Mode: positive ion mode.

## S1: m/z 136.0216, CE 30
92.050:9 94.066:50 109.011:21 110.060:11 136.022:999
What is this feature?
Precursor loses HCN to 109.011. Tentative composition C7H6NS+. A better scan would help confirm this. tR 0.8 min.

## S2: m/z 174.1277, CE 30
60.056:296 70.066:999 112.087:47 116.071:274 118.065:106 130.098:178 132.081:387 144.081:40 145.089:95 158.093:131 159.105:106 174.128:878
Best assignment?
Precursor loses C3H6 to 132.081, C4H8 to 118.065. Tentatively 2,2,4-Trimethyl-1,2-dihydroquinoline, CC1=CC(C)(C)Nc2ccccc21 (C12H15N, [M+H]+). Estimated probability 0.63. tR 0.7 min.
Chance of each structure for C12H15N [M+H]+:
  2,2,4-Trimethyl-1,2-dihydroquinoline, CC1=CC(C)(C)Nc2ccccc21: 63%
  something else: 37%

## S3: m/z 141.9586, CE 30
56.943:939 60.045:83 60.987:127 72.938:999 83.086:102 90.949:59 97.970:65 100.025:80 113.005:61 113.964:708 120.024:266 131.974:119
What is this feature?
Likely inorganic or metal-containing ion. Estimated probability 0.80. tR 0.7 min.

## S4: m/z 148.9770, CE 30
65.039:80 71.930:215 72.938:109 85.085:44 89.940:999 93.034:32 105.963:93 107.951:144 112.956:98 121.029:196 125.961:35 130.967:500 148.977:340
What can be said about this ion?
Likely inorganic or metal-containing ion. Estimated probability 0.80. The spectrum may be mixed. tR 0.7 min.

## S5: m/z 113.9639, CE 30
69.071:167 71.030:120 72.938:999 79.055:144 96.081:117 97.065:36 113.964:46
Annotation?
Probably not a sample metabolite as such: iron adduct ion, FeC2H4NO+. A better scan would help confirm this. Estimated probability 0.95. tR 0.7 min.

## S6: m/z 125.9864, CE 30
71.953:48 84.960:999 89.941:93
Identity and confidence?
Likely inorganic or metal-containing ion. Estimated probability 0.80. tR 0.7 min.

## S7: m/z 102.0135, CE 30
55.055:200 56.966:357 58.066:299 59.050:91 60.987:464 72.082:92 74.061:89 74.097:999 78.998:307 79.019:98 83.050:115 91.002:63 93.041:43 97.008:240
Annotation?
Not annotated. The spectrum may be mixed. tR 0.7 min.

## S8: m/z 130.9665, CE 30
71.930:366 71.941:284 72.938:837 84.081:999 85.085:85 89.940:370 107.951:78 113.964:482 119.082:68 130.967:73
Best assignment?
Probably not a sample metabolite as such: iron adduct ion, FeC2H5NO2+. Estimated probability 0.97. tR 0.8 min.

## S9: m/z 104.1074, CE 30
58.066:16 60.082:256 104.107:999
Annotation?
Tentative composition C5H14NO+. May be an in-source fragment. Estimated probability 0.86. tR 0.8 min.

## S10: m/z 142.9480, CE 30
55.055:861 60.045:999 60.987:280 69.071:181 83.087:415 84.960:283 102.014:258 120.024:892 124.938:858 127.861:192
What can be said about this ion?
Precursor loses H2O to 124.938. tR 0.8 min.

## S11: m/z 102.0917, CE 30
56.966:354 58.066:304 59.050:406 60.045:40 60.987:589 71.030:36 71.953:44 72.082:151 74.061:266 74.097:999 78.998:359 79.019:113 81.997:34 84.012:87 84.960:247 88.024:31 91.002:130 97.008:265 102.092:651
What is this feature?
Precursor loses CO to 74.097. Tentative composition C5H12NO+. Another ion of the same compound would help confirm this. Estimated probability 0.77. The spectrum may be mixed. tR 0.7 min.

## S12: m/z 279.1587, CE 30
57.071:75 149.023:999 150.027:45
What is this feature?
Assigned ions: 149.023 C8H5O3+, 57.071 C4H9+. Tentatively Dibutyl phthalate, CCCCOC(=O)c1ccccc1C(=O)OCCCC or a related isomer (C16H22O4, [M+H]+). Estimated probability 0.68. tR 0.7 min.
Chance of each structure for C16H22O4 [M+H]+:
  Dibutyl phthalate, CCCCOC(=O)c1ccccc1C(=O)OCCCC: 68%
  Diisobutyl phthalate, CC(C)COC(=O)c1ccccc1C(=O)OCC(C)C: 9%
  something else: 23%

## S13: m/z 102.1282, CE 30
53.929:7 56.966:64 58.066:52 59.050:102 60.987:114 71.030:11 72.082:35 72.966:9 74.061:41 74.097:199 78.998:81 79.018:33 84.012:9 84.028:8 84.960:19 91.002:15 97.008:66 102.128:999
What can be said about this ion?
Precursor loses C2H4 to 74.097. Fragments: 74.097 C4H12N+, 72.082 C4H10N+, 58.066 C3H8N+. C6H16N+; most likely C6H15N as [M+H]+. No structure assigned. The spectrum may be mixed. tR 0.7 min.

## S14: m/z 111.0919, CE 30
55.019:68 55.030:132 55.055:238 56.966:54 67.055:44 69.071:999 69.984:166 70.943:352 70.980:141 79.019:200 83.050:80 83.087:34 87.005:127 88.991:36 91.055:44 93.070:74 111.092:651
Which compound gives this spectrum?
Fragments with one fitting formula: 69.071 C5H9+, 55.055 C4H7+. The spectrum may be mixed. tR 0.7 min.

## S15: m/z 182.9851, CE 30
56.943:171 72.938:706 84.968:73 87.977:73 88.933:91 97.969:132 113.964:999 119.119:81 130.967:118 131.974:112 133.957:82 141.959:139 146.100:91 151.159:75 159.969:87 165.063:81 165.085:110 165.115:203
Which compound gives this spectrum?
Likely inorganic or metal-containing ion. Estimated probability 0.80. tR 0.8 min.

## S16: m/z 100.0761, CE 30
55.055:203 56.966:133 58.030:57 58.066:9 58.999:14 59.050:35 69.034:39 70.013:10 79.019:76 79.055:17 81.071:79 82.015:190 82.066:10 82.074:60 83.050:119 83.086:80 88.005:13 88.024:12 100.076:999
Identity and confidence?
Precursor loses NH3 to 83.050, CH3NO to 55.055. Ion formula C5H10NO+; adduct and structure open. May be an in-source fragment. The spectrum may be mixed. tR 0.7 min.

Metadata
Organism or sample type: Homo sapiens
MS platform: Thermo Q Exactive Orbitrap
This injection: material: cultured cells; treatment: normoxia (control); time: 24 h; strain: T24 bladder cancer cell line; method: positive mode, reversed phase; sample source: T24 cells
Project: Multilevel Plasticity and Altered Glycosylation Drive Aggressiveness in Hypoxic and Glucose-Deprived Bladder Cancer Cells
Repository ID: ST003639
